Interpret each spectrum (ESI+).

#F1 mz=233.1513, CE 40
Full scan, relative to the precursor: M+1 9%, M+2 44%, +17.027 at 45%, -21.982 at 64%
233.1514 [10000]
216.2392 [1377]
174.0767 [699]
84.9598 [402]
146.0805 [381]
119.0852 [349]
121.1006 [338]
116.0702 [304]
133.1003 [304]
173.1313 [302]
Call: Precursor loses C2H4O2 to 173.1313. RT 6.6 min.

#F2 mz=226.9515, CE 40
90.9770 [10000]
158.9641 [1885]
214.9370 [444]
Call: Likely inorganic or metal-containing ion. (p = 0.65) The spectrum may be mixed. RT 6.5 min.

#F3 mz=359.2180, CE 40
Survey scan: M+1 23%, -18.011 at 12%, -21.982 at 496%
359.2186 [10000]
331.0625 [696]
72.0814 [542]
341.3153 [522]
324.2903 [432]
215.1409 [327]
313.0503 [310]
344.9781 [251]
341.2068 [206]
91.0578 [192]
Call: Low-mass fragments fit 72.0814 C4H10N+. RT 6.6 min.

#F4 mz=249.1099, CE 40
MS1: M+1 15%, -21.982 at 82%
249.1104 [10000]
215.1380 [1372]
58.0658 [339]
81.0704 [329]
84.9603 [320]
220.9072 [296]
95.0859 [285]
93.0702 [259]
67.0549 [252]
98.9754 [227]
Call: Low-mass fragments fit 95.0859 C7H11+, 93.0702 C7H9+, 81.0704 C6H9+, 67.0549 C5H7+, 58.0658 C3H8N+. RT 6.6 min.

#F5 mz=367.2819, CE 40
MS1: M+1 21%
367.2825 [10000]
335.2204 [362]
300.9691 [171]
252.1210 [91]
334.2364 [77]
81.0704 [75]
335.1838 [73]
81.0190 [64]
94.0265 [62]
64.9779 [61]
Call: Ion formula C20H40NaO4+; adduct and structure open. Another ion of the same compound would help confirm this. RT 6.6 min.

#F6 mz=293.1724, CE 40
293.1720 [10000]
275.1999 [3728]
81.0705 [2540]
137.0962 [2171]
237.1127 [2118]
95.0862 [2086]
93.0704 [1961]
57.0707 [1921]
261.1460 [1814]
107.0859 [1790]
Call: Best ion formula, uncertain: C15H26NaO4+. Another ion of the same compound would help confirm this. (p = 0.76) The spectrum may be mixed. RT 6.6 min.
Fragment ions: 293.1720: precursor | 261.1460: C14H22NaO3+ loss of CH4O | 137.0962: C9H13O+ | 107.0859: C8H11+ | 95.0862: C7H11+ | 93.0704: C7H9+ | 81.0705: C6H9+ | 57.0707: C4H9+

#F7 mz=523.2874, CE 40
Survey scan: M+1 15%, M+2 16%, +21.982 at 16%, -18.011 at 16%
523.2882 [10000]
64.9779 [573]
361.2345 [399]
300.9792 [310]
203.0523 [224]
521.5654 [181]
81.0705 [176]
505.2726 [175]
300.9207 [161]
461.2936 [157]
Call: Best ion formula, uncertain: C26H44NaO9+. A better scan would help confirm this. RT 6.6 min.

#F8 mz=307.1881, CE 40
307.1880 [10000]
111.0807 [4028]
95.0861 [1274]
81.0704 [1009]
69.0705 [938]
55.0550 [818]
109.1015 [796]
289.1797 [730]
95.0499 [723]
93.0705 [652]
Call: Low-mass fragments fit 111.0807 C7H11O+, 109.1015 C8H13+, 95.0861 C7H11+, 95.0499 C6H7O+, 93.0705 C7H9+, 81.0704 C6H9+, 69.0705 C5H9+, 55.0550 C4H7+. The spectrum may be mixed. RT 6.5 min.

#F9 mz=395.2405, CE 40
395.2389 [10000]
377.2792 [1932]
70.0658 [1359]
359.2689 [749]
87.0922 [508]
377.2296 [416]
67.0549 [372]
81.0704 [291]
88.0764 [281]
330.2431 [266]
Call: Low-mass fragments fit 88.0764 C4H10NO+, 87.0922 C4H11N2+, 81.0704 C6H9+, 70.0658 C4H8N+, 67.0549 C5H7+. Often a marker: 70.0658 (proline immonium); isomers are possible. The spectrum may be mixed. RT 6.5 min.

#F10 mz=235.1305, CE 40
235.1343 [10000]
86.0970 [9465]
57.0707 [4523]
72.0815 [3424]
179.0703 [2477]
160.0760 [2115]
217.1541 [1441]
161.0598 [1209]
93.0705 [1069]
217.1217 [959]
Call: Low-mass fragments fit 93.0705 C7H9+, 86.0970 C5H12N+, 72.0815 C4H10N+, 57.0707 C4H9+. Often a marker: 86.0970 (leucine or isoleucine immonium); isomers are possible. The spectrum may be mixed. RT 6.6 min.

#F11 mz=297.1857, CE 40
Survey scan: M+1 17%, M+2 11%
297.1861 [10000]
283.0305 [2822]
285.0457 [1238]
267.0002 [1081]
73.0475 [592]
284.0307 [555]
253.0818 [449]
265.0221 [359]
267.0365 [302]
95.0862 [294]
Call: Best ion formula, uncertain: C20H25O2+. The call may need more than this one scan. RT 6.5 min.

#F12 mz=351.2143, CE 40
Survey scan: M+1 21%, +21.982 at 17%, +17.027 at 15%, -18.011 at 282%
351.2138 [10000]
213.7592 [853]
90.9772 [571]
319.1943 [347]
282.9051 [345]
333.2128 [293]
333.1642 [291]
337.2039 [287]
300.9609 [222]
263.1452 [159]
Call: Best ion formula, uncertain: C18H32NaO5+. Another ion of the same compound would help confirm this. RT 6.6 min.

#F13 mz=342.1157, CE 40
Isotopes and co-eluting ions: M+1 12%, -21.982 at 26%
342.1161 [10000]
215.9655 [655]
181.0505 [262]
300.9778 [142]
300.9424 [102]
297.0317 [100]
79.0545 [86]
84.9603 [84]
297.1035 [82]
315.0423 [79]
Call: Low-mass fragments fit 79.0545 C6H7+. RT 6.5 min.

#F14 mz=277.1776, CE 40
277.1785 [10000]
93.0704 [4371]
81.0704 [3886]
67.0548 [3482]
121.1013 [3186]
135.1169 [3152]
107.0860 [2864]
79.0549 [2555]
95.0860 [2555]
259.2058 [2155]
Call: Best ion formula, uncertain: C15H26NaO3+. (p = 0.72) The spectrum may be mixed. RT 6.6 min.
Fragment ions: 277.1785: precursor | 135.1169: C10H15+ | 121.1013: C9H13+ | 107.0860: C8H11+ | 95.0860: C7H11+ | 93.0704: C7H9+ | 81.0704: C6H9+ | 79.0549: C6H7+ | 67.0548: C5H7+

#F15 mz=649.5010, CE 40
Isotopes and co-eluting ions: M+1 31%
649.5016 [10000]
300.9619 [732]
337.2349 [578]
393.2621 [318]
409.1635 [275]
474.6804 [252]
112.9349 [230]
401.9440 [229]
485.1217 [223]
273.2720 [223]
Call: Ion formula C37H70NaO7+; adduct and structure open. A better scan would help confirm this. RT 6.5 min.

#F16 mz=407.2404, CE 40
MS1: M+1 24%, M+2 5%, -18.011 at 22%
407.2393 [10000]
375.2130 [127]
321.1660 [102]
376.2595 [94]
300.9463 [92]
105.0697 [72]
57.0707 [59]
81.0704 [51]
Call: Best ion formula, uncertain: C21H36NaO6+. RT 6.5 min.

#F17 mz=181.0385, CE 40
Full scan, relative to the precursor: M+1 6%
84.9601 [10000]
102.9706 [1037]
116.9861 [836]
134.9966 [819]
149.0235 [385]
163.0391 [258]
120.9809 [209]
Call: Likely inorganic or metal-containing ion. (p = 0.80). RT 6.6 min.

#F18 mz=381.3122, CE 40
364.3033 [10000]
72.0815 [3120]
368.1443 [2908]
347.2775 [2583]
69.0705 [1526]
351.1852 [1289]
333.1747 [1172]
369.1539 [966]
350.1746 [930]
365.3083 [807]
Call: Low-mass fragments fit 72.0815 C4H10N+, 69.0705 C5H9+. The spectrum may be mixed. RT 6.6 min.

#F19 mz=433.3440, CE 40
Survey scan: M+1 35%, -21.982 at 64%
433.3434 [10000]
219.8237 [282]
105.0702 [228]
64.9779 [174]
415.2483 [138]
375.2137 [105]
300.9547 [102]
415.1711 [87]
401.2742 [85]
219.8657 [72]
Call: Best ion formula, uncertain: C29H46NaO+. Another ion of the same compound would help confirm this. RT 6.5 min.

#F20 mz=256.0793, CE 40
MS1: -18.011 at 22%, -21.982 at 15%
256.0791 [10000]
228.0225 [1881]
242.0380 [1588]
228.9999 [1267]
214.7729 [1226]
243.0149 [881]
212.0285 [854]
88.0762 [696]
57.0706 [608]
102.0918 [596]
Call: Low-mass fragments fit 102.0918 C5H12NO+, 88.0762 C4H10NO+, 57.0706 C4H9+. RT 6.5 min.

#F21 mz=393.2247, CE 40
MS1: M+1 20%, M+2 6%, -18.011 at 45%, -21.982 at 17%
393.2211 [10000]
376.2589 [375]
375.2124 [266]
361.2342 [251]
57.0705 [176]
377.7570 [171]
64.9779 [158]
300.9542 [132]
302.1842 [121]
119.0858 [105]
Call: Low-mass fragments fit 119.0858 C9H11+, 57.0705 C4H9+. RT 6.6 min.

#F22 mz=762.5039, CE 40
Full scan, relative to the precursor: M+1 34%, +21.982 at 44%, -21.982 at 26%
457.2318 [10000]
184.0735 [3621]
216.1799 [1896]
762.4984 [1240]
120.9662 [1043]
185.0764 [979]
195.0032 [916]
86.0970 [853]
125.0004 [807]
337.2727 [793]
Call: Best ion formula, uncertain: C41H74NNaO8P+. (p = 0.57). RT 6.6 min.
Fragment ions: 762.4984: precursor | 457.2318: C21H39NaO7P+ | 337.2727: C19H38NaO3+ | 195.0032: C3H9NaO6P+ | 86.0970: C5H12N+
Ranked candidates for C41H74NO8P [M+Na]+: LNAPE 18:2/N-18:2, CCCCCC=CCC=CCCCCCCCC(=O)NCCOP(=O)(O)OCC(O)COC(=O)CCCCCCCC=CCC=CCCCCC: 30% | other: 70%

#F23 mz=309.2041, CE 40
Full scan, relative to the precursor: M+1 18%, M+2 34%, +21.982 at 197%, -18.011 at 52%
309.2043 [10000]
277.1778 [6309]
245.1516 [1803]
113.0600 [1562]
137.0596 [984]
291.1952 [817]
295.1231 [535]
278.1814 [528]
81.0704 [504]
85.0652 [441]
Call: Best ion formula, uncertain: C16H30NaO4+. The call may need more than this one scan. (p = 0.77). RT 6.6 min.
Fragment ions: 309.2043: precursor | 291.1952: C16H28NaO3+ loss of H2O | 277.1778: C15H26NaO3+ loss of CH4O | 137.0596: C8H9O2+ | 113.0600: C6H9O2+ | 85.0652: C5H9O+ | 81.0704: C6H9+

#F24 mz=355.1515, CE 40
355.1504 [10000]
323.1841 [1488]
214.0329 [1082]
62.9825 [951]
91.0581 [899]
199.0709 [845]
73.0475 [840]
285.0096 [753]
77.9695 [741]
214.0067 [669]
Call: Not annotated. The spectrum may be mixed. RT 6.6 min.

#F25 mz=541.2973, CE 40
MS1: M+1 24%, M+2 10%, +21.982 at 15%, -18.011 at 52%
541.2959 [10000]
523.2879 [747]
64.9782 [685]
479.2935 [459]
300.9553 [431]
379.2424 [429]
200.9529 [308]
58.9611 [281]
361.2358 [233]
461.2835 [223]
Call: Precursor loses H2O to 523.2879. Ranked ion formulas (unconfirmed): C26H46N4O4PS+ (73% of fragment height). Top candidate: [M+H]+ of C26H45N4O4PS. If C26H46N4O4PS+: assigned ions: 523.2879 C26H44N4O3PS+, 361.2358 C16H34N4O3P+. RT 6.5 min.

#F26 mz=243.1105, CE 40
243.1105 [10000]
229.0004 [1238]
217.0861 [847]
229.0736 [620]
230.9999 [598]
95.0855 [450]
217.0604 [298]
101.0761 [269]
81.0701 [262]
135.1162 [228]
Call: Ion formula C12H16N2NaO2+; adduct and structure open. Another ion of the same compound would help confirm this. The spectrum may be mixed. RT 6.5 min.

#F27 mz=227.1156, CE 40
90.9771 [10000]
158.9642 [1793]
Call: Ion formula C12H16N2NaO+; adduct and structure open. Another ion of the same compound would help confirm this. Some main peaks are unassigned, so the spectrum may be mixed. The spectrum may be mixed. RT 6.6 min.

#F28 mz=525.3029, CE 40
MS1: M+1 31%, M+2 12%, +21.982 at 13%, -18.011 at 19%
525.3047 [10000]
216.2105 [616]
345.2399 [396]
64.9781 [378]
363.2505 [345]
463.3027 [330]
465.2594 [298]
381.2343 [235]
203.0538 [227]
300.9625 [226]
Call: C26H46NaO9+; most likely C26H46O9 as [M+Na]+. No structure assigned. RT 6.5 min.

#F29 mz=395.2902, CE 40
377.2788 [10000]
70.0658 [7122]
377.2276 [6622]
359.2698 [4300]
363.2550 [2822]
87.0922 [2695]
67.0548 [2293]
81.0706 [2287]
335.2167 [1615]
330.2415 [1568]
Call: Best ion formula, uncertain: C22H39N2O4+. The spectrum may be mixed. RT 6.5 min.

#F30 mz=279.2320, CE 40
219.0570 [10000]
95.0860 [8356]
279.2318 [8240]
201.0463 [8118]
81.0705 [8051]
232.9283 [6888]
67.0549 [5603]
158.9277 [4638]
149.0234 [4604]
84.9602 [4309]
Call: Ion formula C18H31O2+; adduct and structure open. The spectrum may be mixed. RT 6.6 min.

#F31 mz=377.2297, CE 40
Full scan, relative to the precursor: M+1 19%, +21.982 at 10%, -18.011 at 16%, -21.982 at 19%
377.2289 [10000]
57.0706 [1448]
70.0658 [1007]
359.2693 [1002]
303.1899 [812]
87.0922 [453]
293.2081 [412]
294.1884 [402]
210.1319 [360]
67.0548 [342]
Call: Low-mass fragments fit 87.0922 C4H11N2+, 70.0658 C4H8N+, 67.0548 C5H7+, 57.0706 C4H9+. Often a marker: 70.0658 (proline immonium); isomers are possible. RT 6.5 min.

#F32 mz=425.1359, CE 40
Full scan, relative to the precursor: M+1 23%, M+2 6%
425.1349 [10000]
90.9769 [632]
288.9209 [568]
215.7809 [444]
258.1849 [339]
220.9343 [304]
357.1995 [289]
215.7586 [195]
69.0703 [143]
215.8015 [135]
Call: Ion formula C22H26KO6+; adduct and structure open. Another ion of the same compound would help confirm this. RT 6.5 min.

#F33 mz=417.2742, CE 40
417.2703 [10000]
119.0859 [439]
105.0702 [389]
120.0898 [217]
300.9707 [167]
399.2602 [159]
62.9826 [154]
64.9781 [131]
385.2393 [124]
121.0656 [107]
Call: Low-mass fragments fit 121.0656 C8H9O+, 119.0859 C9H11+, 105.0702 C8H9+. The spectrum may be mixed. RT 6.6 min.

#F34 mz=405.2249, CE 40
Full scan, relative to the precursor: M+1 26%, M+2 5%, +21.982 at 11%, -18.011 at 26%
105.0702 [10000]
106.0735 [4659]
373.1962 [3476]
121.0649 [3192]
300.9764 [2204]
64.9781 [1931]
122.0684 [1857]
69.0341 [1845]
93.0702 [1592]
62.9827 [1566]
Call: Low-mass fragments fit 105.0702 C8H9+, 93.0702 C7H9+, 69.0341 C4H5O+. RT 6.6 min.

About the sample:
Species: Triticum aestivum
Instrument: Thermo Q Exactive HF-X Orbitrap
Extract: 80% methanol
Strain: Zhengmai 7698
Method: positive polarity, C18
Material: grain
Run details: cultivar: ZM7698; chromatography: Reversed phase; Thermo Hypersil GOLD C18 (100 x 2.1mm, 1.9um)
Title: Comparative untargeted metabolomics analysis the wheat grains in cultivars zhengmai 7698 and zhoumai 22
